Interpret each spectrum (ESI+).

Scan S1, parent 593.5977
184.889(0.09)
283.107(0.05)
284.813(0.07)
309.323(0.14)
310.311(1.00) "C20H40NO+"
311.314(0.20)
327.339(0.30)
328.341(0.10)
591.384(0.05)
593.598(0.08) "C38H77N2O2+ (precursor)"
-> Ion formula probably C38H77N2O2+. The call may need more than this one scan. Retention time: 9.7 min.
Chance of each structure for C38H76N2O2 [M+H]+: 0.52 CCCCCCCCCCCCCCCCCC(=O)NCCNC(=O)CCCCCCCCCCCCCCCCC; 0.03 N-(2-aminoethyl)-N-octadecanoyloctadecanamide, CCCCCCCCCCCCCCCCCC(=O)N(CCN)C(=O)CCCCCCCCCCCCCCCCC; 0.45 something else

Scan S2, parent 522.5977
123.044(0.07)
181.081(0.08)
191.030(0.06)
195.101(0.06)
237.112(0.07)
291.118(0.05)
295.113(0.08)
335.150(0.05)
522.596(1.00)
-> Ion formula probably C36H76N+. Retention time: 11.5 min.

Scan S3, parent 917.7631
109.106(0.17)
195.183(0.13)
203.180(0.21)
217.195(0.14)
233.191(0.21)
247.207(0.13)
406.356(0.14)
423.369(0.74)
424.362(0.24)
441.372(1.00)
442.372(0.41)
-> Composition C60H101O6+; not identified further. This scan alone may not settle the call. Retention time: 7.6 min.

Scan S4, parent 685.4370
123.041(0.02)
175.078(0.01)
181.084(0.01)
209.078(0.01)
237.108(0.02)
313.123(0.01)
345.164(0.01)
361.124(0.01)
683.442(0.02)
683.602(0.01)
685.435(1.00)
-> Ion formula probably C42H63NaO4P+. This scan alone may not settle the call. Retention time: 11.4 min.

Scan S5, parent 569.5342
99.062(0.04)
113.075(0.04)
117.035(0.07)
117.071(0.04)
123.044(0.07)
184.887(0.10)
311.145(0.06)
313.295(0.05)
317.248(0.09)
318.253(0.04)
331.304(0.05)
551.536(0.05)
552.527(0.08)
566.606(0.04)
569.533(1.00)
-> Reads as inorganic or metal-containing ion. This scan alone may not settle the call. Retention time: 8.6 min.

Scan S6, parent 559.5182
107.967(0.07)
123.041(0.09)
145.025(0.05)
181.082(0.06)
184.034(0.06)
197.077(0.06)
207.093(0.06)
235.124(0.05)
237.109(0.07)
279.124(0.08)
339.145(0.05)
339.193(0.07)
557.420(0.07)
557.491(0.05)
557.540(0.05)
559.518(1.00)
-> Composition C34H68N2NaO2+; not identified further. This ion alone may not settle the call. Retention time: 11.6 min.

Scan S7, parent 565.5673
281.295(0.17) "C18H37N2+"
282.280(1.00) "C18H36NO+"
283.284(0.19)
299.306(0.20) "C18H39N2O+"
300.310(0.04)
309.326(0.17) "C20H41N2+"
310.311(0.96) "C20H40NO+"
311.314(0.21)
312.317(0.03)
327.337(0.18) "C20H43N2O+"
328.340(0.04)
565.567(0.06) "C36H73N2O2+ (precursor)"
-> [M+H]+ of C36H72N2O2; probably N-[2-(hexadecanoylamino)ethyl]octadecanamide, CCCCCCCCCCCCCCCCCC(=O)NCCNC(=O)CCCCCCCCCCCCCCC or a near isomer. Class: Fatty Acyls. Retention time: 10.4 min.
Chance of each structure for C36H72N2O2 [M+H]+: 0.73 N-[2-(hexadecanoylamino)ethyl]octadecanamide, CCCCCCCCCCCCCCCCCC(=O)NCCNC(=O)CCCCCCCCCCCCCCC; 0.27 something else

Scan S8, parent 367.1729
132.986(0.43)
135.002(0.45)
161.022(0.72) "C7H6NaO3+"
163.001(0.44) "C6H4NaO4+"
181.085(0.51)
184.888(0.67)
193.086(0.43) "C11H13O3+"
209.080(0.71) "C11H13O4+"
221.116(0.51) "C13H17O3+"
235.129(0.42)
237.109(1.00) "C11H18NaO4+"
279.123(0.42) "C15H19O5+ (loss of C2H9NaO2)"
365.196(0.95)
-> Likely formula C17H28O7 ([M+Na]+, ion C17H28NaO7+). This scan alone may not settle the call. Retention time: 11.9 min.

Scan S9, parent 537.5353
109.101(0.05) "C8H13+"
123.042(0.04)
137.059(0.04)
193.084(0.04)
205.082(0.04)
209.076(0.10)
278.148(0.04)
281.294(0.14)
282.280(1.00) "C18H36NO+"
283.282(0.18)
295.113(0.04)
299.306(0.17) "C18H39N2O+"
300.308(0.05)
318.793(0.14)
336.801(0.12)
363.792(0.12)
379.782(0.05)
381.804(0.05)
408.790(0.12)
426.798(0.12)
453.785(0.11)
471.800(0.04)
489.801(0.05)
535.329(0.04)
535.431(0.04)
-> Tentatively N-[2-(hexadecanoylamino)ethyl]hexadecanamide, CCCCCCCCCCCCCCCC(=O)NCCNC(=O)CCCCCCCCCCCCCCC or a related isomer (C34H68N2O2, [M+H]+). Class: Fatty Acyls. Retention time: 10.4 min.
Chance of each structure for C34H68N2O2 [M+H]+: 0.64 N-[2-(hexadecanoylamino)ethyl]hexadecanamide, CCCCCCCCCCCCCCCC(=O)NCCNC(=O)CCCCCCCCCCCCCCC; 0.36 something else

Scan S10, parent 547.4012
193.013(0.49) "C9H5O5+"
194.016(0.15)
195.101(0.11) "C11H15O3+"
223.099(0.09)
251.086(0.09)
261.145(0.08)
277.142(0.09)
298.348(0.18)
305.139(1.00) "C17H21O5+"
306.143(0.24)
307.150(0.13)
323.154(0.14)
383.171(0.10)
545.352(0.20)
545.393(0.25)
-> Likely formula C33H54O6 ([M+H]+, ion C33H55O6+). Class: Benzene and substituted derivatives. Retention time: 11.0 min.
Chance of each structure for C33H54O6 [M+H]+: 0.27 Tris(2-ethylhexyl)trimellitate, CCCCC(CC)COC(=O)c1ccc(C(=O)OCC(CC)CCCC)c(C(=O)OCC(CC)CCCC)c1; 0.19 trioctyl benzene-1,2,4-tricarboxylate, CCCCCCCCOC(=O)c1ccc(C(=O)OCCCCCCCC)c(C(=O)OCCCCCCCC)c1; 0.05 tris(6-methylheptyl) benzene-1,2,4-tricarboxylate, CC(C)CCCCCOC(=O)c1ccc(C(=O)OCCCCCC(C)C)c(C(=O)OCCCCCC(C)C)c1; 0.04 trioctan-2-yl benzene-1,2,4-tricarboxylate, CCCCCCC(C)OC(=O)c1ccc(C(=O)OC(C)CCCCCC)c(C(=O)OC(C)CCCCCC)c1; 0.45 something else

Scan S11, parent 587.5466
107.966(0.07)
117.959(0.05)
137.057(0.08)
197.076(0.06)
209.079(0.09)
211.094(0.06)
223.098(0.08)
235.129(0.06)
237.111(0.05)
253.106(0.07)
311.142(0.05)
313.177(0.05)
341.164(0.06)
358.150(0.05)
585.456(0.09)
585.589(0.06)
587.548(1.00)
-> Ion formula probably C36H72N2NaO2+. This ion alone may not settle the call. Retention time: 11.4 min.

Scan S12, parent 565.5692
123.039(0.11)
178.094(0.05)
193.083(0.06)
195.104(0.05)
209.078(0.07)
281.296(0.17) "C18H37N2+"
282.279(1.00) "C18H36NO+"
283.283(0.21)
299.306(0.27) "C18H39N2O+"
309.328(0.12)
310.311(0.78) "C20H40NO+"
311.314(0.20)
312.317(0.08)
327.336(0.19) "C20H43N2O+"
335.176(0.05)
563.306(0.05)
563.374(0.15)
565.563(0.13) "C36H73N2O2+ (precursor)"
-> [M+H]+ of C36H72N2O2; probably N-[2-(hexadecanoylamino)ethyl]octadecanamide, CCCCCCCCCCCCCCCCCC(=O)NCCNC(=O)CCCCCCCCCCCCCCC or a near isomer. Retention time: 10.9 min.
Chance of each structure for C36H72N2O2 [M+H]+: 0.72 N-[2-(hexadecanoylamino)ethyl]octadecanamide, CCCCCCCCCCCCCCCCCC(=O)NCCNC(=O)CCCCCCCCCCCCCCC; 0.28 something else

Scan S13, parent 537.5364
281.295(0.15) "C18H37N2+"
282.280(1.00) "C18H36NO+"
283.284(0.22)
284.285(0.02)
299.306(0.20) "C18H39N2O+"
300.308(0.05)
537.533(0.03) "C34H69N2O2+ (precursor)"
-> Tentatively N-[2-(hexadecanoylamino)ethyl]hexadecanamide, CCCCCCCCCCCCCCCC(=O)NCCNC(=O)CCCCCCCCCCCCCCC or a related isomer (C34H68N2O2, [M+H]+). Class: Fatty Acyls. Retention time: 11.7 min.
Chance of each structure for C34H68N2O2 [M+H]+: 0.68 N-[2-(hexadecanoylamino)ethyl]hexadecanamide, CCCCCCCCCCCCCCCC(=O)NCCNC(=O)CCCCCCCCCCCCCCC; 0.32 something else

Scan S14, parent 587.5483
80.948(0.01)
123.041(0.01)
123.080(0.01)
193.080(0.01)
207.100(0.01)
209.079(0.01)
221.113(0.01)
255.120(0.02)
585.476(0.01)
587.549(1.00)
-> Composition C36H72N2NaO2+; not identified further. This ion alone may not settle the call. Retention time: 10.4 min.

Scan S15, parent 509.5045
123.040(0.05)
137.060(0.05) "C8H9O2+"
177.088(0.04)
181.083(0.04)
193.086(0.03)
197.078(0.04)
209.079(0.05)
221.116(0.03)
223.091(0.07)
225.069(0.04)
226.218(0.12)
237.109(0.05)
253.264(0.09) "C16H33N2+"
254.248(0.82) "C16H32NO+"
255.253(0.14)
265.136(0.05)
271.274(0.15) "C16H35N2O+"
279.112(0.04)
281.294(0.11)
282.279(1.00) "C18H36NO+"
283.284(0.14)
299.307(0.07)
300.310(0.05)
310.311(0.18) "C20H40NO+"
311.315(0.06)
335.220(0.03)
336.800(0.04)
363.794(0.05)
408.787(0.03)
424.795(0.03)
426.792(0.06)
507.244(0.03)
507.293(0.05)
507.361(0.04)
509.502(0.04) "C32H65N2O2+ (precursor)"
-> Tentatively N-[2-(tetradecanoylamino)ethyl]hexadecanamide, CCCCCCCCCCCCCCCC(=O)NCCNC(=O)CCCCCCCCCCCCC or a related isomer (C32H64N2O2, [M+H]+). This scan alone may not settle the call. Retention time: 10.8 min.
Chance of each structure for C32H64N2O2 [M+H]+: 0.61 N-[2-(tetradecanoylamino)ethyl]hexadecanamide, CCCCCCCCCCCCCCCC(=O)NCCNC(=O)CCCCCCCCCCCCC; 0.39 something else

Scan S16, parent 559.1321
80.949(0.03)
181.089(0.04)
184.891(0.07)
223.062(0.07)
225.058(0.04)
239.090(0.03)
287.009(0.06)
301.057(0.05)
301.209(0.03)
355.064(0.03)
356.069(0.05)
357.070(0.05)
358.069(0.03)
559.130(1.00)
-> Reads as siloxane background ion. This scan alone may not settle the call. Retention time: 8.7 min.

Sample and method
Organism: Acinonyx jubatus
Acquired on: maXis
Method: C18 positive ESI maXis
Time: Day 2
Material: feces
Health: unhealthy
Dataset: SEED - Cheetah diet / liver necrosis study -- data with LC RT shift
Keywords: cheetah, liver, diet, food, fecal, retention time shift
